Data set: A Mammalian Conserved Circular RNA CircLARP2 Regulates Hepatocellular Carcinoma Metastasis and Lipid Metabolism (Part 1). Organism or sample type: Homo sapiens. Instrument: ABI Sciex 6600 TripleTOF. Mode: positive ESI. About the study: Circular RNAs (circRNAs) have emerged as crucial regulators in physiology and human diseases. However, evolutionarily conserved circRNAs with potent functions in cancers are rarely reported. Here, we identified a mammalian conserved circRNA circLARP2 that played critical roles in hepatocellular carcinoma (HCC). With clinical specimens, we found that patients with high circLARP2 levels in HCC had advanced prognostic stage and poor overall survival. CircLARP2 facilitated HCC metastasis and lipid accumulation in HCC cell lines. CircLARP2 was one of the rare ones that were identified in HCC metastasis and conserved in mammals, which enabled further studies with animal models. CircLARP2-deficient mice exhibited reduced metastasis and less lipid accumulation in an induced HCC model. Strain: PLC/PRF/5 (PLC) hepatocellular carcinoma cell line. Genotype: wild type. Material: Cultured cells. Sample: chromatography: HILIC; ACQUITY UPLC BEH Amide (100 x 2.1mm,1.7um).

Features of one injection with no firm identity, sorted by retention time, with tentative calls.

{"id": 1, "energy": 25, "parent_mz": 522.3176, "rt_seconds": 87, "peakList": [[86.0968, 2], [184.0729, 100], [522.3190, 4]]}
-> Best ion formula, uncertain: C25H49NO8P+. (p = 0.80).
Peak formulas, by exact mass: 522.3190 = precursor | 184.0729 = C5H15NO4P+

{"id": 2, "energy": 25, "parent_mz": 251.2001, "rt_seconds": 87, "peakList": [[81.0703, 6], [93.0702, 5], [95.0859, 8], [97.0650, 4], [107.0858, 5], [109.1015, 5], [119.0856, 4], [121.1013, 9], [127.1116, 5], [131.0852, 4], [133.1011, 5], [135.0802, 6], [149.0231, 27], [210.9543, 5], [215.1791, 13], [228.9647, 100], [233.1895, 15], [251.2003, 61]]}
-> Ion formula C16H27O2+; adduct and structure open. A better scan would help confirm this. Some main peaks are unassigned, so the spectrum may be mixed.

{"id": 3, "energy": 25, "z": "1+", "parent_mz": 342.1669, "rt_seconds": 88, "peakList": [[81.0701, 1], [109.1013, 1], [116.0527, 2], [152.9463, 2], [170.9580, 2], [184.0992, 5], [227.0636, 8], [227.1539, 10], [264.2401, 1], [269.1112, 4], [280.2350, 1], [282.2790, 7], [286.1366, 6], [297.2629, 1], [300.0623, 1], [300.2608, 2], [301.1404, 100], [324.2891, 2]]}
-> Ranked ion formulas (unconfirmed): C13H29NO7P+, score 0.22.

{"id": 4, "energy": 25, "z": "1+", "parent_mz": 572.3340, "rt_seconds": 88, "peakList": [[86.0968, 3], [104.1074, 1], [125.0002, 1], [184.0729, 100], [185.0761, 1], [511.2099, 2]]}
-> Best ion formula, uncertain: C29H51NO8P+.
Peak formulas, by exact mass: 184.0729 = C5H15NO4P+

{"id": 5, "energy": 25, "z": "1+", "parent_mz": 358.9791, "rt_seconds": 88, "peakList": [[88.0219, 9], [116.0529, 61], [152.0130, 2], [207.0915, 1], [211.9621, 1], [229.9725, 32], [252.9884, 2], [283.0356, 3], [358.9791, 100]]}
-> Likely aluminium adduct ion: AlC15H8O7S+. (p = 0.62)

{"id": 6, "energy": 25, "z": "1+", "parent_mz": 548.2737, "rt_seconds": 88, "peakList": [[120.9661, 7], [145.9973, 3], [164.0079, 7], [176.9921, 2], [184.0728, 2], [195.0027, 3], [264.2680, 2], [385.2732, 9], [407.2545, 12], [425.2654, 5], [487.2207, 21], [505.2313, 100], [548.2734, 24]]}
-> Tentatively the lipid LPE 22:6 (C27H44NO7P, [M+Na]+). (p = 0.66).
Peak formulas, by exact mass: 548.2734 = precursor | 505.2313 = C25H39NaO7P+ (loss of C2H5N) | 487.2207 = C25H37NaO6P+ (loss of C2H7NO) | 385.2732 = C25H37O3+ | 164.0079 = C2H8NNaO4P+

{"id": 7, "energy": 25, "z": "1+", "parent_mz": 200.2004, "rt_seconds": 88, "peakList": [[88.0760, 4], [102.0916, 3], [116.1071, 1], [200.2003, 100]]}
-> Tentatively Dodecanamide, CCCCCCCCCCCC(N)=O or a related isomer (C12H25NO, [M+H]+). (p = 0.60).
Peak formulas, by exact mass: 200.2003 = precursor | 116.1071 = C6H14NO+ (loss of C6H12) | 102.0916 = C5H12NO+ (loss of C7H14) | 88.0760 = C4H10NO+
Chance of each structure for C12H25NO [M+H]+: 0.60 Dodecanamide, CCCCCCCCCCCC(N)=O | 0.40 something else

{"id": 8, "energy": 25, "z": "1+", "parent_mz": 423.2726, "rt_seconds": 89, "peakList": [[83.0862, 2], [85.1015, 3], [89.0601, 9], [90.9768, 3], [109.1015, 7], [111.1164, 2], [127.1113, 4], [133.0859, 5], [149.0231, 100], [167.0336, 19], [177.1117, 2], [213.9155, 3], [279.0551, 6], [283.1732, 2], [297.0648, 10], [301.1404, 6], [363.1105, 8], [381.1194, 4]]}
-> Best ion formula, uncertain: C24H39O6+. (p = 0.68).
Peak formulas, by exact mass: 167.0336 = C8H7O4+ | 149.0231 = C8H5O3+ | 127.1113 = C8H15O+ | 109.1015 = C8H13+
